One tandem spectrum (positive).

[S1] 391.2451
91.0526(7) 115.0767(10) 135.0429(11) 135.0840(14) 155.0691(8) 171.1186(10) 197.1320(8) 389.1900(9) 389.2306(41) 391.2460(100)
Tentative composition C21H36NaO5+. This scan alone may not settle the call. RT = 6.5 min

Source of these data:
Species: Homo sapiens
MS platform: maXis 4G
Preparation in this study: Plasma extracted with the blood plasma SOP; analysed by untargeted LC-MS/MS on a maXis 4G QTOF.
Clinical group: healthy
Material: blood plasma
Project: Nobel twin study blood plasma
Repository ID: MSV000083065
